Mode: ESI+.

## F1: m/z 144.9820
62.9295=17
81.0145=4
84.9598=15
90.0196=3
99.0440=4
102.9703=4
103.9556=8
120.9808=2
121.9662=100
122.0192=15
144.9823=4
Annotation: Reads as inorganic or metal-containing ion. RT = 128 s

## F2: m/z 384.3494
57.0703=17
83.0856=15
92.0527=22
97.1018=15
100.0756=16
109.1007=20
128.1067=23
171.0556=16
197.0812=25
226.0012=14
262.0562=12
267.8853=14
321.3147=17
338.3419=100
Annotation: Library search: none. Formula: undetermined. RT = 168 s

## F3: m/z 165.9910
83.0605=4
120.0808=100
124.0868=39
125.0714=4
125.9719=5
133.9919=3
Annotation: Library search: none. Formula: undetermined. RT = 178 s

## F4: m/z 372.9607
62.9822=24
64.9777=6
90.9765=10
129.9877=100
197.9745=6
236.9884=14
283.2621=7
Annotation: Reads as inorganic or metal-containing ion. RT = 214 s

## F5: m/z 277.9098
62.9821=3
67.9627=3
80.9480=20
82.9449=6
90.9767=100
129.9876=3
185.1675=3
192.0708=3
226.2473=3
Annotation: Reads as inorganic or metal-containing ion. RT = 355 s

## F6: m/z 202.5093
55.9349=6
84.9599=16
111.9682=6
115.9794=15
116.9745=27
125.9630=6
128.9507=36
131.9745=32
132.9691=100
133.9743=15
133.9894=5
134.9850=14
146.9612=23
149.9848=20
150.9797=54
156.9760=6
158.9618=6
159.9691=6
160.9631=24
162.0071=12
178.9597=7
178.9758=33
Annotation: Reads as inorganic or metal-containing ion. RT = 393 s
